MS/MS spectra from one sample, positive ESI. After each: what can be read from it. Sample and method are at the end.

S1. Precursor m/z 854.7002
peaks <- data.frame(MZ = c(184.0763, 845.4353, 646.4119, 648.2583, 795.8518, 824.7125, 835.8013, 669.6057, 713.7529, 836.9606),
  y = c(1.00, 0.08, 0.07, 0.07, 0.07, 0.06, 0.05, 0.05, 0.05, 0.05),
  label = c("C12H10NO+", NA, NA, NA, NA, NA, NA, NA, NA, NA))
Result: Likely the lipid PC O-42:3 (C50H96NO7P, [M+H]+). Retention 3868 s.

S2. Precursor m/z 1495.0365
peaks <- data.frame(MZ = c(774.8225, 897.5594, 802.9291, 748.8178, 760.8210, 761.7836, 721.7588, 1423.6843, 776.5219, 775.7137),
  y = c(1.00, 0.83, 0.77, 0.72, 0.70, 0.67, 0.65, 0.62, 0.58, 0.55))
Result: Tentative composition C83H150NO17P2+. Much of the strong signal is not assigned to this ion. Retention 3869 s.

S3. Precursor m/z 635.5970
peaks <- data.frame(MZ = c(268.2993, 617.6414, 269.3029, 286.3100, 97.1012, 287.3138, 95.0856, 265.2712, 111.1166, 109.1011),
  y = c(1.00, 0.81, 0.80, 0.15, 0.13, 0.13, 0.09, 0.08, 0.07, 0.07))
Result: By mass alone: 111.1166 C8H15+, 109.1011 C8H13+, 97.1012 C7H13+, 95.0856 C7H11+. Formula: undetermined. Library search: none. Retention 3872 s.

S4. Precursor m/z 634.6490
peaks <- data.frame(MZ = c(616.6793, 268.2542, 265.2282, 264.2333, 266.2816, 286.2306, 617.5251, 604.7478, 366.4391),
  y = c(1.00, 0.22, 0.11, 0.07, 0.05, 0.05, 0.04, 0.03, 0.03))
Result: Tentative composition C42H84NO2+. Much of the strong signal is not assigned to this ion. Retention 3875 s.

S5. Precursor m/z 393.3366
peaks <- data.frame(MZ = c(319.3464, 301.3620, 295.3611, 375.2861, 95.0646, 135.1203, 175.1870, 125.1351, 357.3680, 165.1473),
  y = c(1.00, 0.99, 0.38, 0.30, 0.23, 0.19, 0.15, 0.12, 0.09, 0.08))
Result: Ion formula C25H45O3+; adduct and structure open. This scan alone may not settle the call. Retention 3884 s.

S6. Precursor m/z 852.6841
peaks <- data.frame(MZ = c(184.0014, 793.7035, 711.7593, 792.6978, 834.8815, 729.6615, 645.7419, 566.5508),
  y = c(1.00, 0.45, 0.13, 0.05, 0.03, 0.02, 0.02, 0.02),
  label = c("C3H7NO6P+", NA, NA, NA, NA, NA, NA, NA))
Result: Tentative composition C50H95NO7P+. This ion alone may not settle the call. Retention 3888 s.

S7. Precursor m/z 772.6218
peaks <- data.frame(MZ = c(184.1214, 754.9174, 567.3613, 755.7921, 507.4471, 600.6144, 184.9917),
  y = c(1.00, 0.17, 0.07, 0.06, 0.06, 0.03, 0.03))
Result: Tentative composition C44H87NO7P+. Much of the strong signal is not assigned to this ion. Retention 3889 s.

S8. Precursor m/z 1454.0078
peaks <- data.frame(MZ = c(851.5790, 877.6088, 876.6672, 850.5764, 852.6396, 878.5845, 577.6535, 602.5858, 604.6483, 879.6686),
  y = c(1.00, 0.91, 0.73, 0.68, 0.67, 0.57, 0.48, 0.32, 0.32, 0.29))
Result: Tentative composition C81H147O17P2+. This ion alone may not settle the call. Much of the strong signal is not assigned to this ion. Retention 3889 s.

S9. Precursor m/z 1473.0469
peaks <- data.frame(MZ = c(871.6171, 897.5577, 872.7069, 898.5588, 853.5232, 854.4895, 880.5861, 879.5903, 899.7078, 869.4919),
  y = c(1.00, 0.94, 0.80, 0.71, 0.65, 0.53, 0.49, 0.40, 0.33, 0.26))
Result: Tentative composition C81H152NO17P2+. This ion alone may not settle the call. Much of the strong signal is not assigned to this ion. Retention 3891 s.

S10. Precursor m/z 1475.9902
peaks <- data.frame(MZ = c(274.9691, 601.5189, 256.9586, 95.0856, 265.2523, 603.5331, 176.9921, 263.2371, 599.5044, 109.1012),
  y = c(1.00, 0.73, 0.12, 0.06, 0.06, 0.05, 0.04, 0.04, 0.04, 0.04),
  label = c("C3H10NaO9P2+", NA, "C3H8NaO8P2+", "C7H11+", "C18H33O+", NA, "C3H7NaO5P+", NA, NA, NA))
Result: Tentative composition C81H146NaO17P2+. Retention 3894 s.

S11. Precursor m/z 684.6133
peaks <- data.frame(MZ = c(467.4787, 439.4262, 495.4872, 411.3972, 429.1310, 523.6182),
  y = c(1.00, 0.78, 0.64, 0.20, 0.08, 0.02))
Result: Ion formula C41H82NO6+; adduct and structure open. This scan alone may not settle the call. Retention 3900 s.

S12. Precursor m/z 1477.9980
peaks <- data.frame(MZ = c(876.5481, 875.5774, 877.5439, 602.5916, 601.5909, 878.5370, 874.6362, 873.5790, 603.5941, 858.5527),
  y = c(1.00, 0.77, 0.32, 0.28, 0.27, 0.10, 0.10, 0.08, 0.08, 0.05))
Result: Tentative composition C81H146NaO17P2+. What was isolated is the M+2 isotope of that ion. Retention 3903 s.

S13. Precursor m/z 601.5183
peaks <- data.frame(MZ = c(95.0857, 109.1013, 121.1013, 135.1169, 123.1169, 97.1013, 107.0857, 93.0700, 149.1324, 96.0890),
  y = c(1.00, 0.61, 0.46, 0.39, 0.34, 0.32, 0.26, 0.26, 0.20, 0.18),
  label = c("C7H11+", "C8H13+", "C9H13+", "C10H15+", "C9H15+", "C7H13+", "C8H11+", "C7H9+", "C11H17+", NA))
Result: C39H69O4+; most likely C39H70O5 as [M+H-H2O]+. No structure assigned. Retention 3903 s.

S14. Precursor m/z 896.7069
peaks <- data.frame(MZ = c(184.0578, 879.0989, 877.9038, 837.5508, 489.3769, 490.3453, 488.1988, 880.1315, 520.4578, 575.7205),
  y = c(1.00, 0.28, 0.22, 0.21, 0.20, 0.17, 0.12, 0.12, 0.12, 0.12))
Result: Tentative composition C52H99NO8P+. This scan alone may not settle the call. Retention 3904 s.

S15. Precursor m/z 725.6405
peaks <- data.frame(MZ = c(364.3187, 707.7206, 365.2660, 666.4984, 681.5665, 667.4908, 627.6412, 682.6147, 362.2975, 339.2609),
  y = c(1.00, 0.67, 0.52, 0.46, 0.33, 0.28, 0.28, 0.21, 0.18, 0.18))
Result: Tentative composition C43H85N2O6+. This ion alone may not settle the call. Retention 3907 s.

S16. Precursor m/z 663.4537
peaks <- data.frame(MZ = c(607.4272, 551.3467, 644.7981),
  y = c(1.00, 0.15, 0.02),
  label = c("C39H60O3P+ (C3H4O lost)", NA, NA))
Result: Likely Tris(2,4-di-tert-butylphenyl)phosphate, CC(C)(C)c1ccc(OP(=O)(Oc2ccc(C(C)(C)C)cc2C(C)(C)C)Oc2ccc(C(C)(C)C)cc2C(C)(C)C)c(C(C)(C)C)c1 (C42H63O4P, [M+H]+). Likely class: Organic phosphoric acids and derivatives. This scan alone may not settle the call. Retention 3908 s.
Candidates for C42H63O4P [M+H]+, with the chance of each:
  Tris(2,4-di-tert-butylphenyl)phosphate, CC(C)(C)c1ccc(OP(=O)(Oc2ccc(C(C)(C)C)cc2C(C)(C)C)Oc2ccc(C(C)(C)C)cc2C(C)(C)C)c(C(C)(C)C)c1: 80%
  tris(3,5-ditert-butylphenyl) phosphate, CC(C)(C)c1cc(OP(=O)(Oc2cc(C(C)(C)C)cc(C(C)(C)C)c2)Oc2cc(C(C)(C)C)cc(C(C)(C)C)c2)cc(C(C)(C)C)c1: 3%
  other: 17%

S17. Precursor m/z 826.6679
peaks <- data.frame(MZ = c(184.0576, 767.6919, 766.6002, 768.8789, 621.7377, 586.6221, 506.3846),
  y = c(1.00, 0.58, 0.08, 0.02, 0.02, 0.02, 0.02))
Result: Tentative composition C48H93NO7P+. Retention 3911 s.

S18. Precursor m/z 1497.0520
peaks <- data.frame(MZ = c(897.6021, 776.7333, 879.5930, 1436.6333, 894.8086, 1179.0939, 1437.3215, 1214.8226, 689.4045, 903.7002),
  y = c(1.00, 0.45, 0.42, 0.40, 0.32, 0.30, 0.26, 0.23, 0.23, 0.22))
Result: Tentative composition C83H152NO17P2+. Much of the strong signal is not assigned to this ion. Retention 3914 s.

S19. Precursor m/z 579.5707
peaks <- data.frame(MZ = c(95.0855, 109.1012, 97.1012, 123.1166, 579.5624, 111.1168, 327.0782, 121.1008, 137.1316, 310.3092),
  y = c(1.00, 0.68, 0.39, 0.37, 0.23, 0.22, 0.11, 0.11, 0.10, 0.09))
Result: Formula candidates: C38H75O3+ (57% of fragment height). The first would be C38H74O3 as [M+H]+. Assuming C38H75O3+: fragments: 137.1316 C10H17+, 123.1166 C9H15+, 121.1008 C9H13+, 111.1168 C8H15+, 109.1012 C8H13+, 97.1012 C7H13+, 95.0855 C7H11+. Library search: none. Retention 3915 s.

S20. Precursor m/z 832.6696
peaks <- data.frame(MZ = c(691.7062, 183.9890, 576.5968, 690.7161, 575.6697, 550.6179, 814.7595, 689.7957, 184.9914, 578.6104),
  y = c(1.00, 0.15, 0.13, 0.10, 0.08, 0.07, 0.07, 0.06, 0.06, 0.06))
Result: Tentative composition C47H93NO8P+. What was isolated is the M+2 isotope of that ion. Retention 3920 s.

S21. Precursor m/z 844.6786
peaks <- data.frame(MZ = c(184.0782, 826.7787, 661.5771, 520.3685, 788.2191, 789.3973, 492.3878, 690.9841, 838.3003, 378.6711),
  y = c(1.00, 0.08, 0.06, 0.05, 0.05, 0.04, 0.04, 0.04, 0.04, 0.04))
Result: Tentative composition C48H95NO8P+. Much of the strong signal is not assigned to this ion. Retention 3921 s.

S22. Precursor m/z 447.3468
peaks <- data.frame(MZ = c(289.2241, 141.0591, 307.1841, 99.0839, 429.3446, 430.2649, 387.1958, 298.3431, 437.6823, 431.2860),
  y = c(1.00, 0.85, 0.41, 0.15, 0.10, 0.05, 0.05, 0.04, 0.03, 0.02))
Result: Tentative composition C28H47O4+. This scan alone may not settle the call. Much of the strong signal is not assigned to this ion. Retention 3925 s.

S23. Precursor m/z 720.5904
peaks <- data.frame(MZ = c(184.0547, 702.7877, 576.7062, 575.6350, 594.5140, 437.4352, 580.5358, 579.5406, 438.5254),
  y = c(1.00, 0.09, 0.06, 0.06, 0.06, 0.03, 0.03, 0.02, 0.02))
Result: Tentative composition C40H83NO7P+. Much of the strong signal is not assigned to this ion. Retention 3925 s.

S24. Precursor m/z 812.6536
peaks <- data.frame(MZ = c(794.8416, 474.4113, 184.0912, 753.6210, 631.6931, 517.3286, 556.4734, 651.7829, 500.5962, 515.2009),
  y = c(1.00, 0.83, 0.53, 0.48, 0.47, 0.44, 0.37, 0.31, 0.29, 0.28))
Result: Tentative composition C47H91NO7P+. This scan alone may not settle the call. Retention 3926 s.

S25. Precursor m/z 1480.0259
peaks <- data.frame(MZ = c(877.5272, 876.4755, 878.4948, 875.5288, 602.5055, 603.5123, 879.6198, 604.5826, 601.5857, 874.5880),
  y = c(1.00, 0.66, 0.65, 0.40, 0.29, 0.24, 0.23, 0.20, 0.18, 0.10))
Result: Tentative composition C83H149O17P2+. This ion alone may not settle the call. Much of the strong signal is not assigned to this ion. Retention 3927 s.

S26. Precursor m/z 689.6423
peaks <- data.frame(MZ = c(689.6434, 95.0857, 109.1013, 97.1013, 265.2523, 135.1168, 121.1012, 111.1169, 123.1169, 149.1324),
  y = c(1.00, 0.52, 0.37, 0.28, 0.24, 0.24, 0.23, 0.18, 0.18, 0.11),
  label = c("C45H85O4+ (precursor)", "C7H11+", "C8H13+", "C7H13+", "C18H33O+", "C10H15+", "C9H13+", "C8H15+", "C9H15+", "C11H17+"))
Result: Tentative composition C45H85O4+. Retention 3937 s.

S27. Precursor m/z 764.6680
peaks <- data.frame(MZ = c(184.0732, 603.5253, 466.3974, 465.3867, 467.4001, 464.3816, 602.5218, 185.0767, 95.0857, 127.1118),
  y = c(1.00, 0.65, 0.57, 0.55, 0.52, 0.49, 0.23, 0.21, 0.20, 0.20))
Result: By mass alone: 127.1118 C8H15O+, 95.0857 C7H11+. Formula: undetermined. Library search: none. Retention 3945 s.

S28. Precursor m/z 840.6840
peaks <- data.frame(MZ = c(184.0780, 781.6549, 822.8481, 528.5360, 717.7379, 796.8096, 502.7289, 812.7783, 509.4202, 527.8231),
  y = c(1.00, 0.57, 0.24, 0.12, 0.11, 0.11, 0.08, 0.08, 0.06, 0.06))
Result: Tentative composition C49H95NO7P+. Much of the strong signal is not assigned to this ion. Retention 3946 s.

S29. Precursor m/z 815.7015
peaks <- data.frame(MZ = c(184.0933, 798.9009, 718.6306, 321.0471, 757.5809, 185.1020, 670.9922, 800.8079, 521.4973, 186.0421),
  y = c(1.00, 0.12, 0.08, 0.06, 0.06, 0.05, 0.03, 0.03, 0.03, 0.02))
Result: Tentative composition C47H96N2O6P+. This scan alone may not settle the call. Retention 3949 s.

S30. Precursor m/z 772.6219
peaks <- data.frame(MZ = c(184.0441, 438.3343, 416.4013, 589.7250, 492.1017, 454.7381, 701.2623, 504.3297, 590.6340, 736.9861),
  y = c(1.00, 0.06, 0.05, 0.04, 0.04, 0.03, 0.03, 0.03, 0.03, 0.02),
  label = c(NA, "C22H49NO5P+", NA, NA, NA, NA, NA, NA, NA, NA))
Result: Tentative composition C44H87NO7P+. Retention 3949 s.

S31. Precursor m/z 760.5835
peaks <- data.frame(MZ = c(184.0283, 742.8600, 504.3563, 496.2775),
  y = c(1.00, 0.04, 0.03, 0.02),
  label = c("C8H9O3P+•", NA, NA, NA))
Result: Tentative composition C42H83NO8P+. Likely class: Glycerophospholipids. Retention 3950 s.

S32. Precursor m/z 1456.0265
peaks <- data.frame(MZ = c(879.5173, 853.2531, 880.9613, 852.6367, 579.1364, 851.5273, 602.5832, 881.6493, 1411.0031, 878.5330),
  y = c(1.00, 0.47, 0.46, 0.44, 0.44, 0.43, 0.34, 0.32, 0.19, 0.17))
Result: Tentative composition C81H149O17P2+. This ion alone may not settle the call. Much of the strong signal is not assigned to this ion. Retention 3952 s.

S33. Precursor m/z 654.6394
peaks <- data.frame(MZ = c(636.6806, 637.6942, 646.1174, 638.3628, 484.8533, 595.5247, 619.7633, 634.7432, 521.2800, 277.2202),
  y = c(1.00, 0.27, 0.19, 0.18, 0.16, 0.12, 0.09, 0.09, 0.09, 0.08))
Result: Tentative composition C41H84NO4+. This scan alone may not settle the call. Retention 3955 s.

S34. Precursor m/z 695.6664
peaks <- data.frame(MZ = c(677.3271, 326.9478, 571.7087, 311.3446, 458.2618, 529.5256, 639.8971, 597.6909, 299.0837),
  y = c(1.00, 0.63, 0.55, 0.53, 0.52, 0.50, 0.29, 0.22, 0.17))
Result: Tentative composition C43H87N2O4+. This ion alone may not settle the call. Retention 3955 s.

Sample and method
Organism: Homo sapiens
MS platform: LTQ Orbitrap Velos
Strain: Calu-3
Extract: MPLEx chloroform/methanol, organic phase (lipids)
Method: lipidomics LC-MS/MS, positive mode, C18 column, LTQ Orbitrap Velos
Material: cultured lung cells, lipid extract
Time: 12 h
Treatment: mock infection
Data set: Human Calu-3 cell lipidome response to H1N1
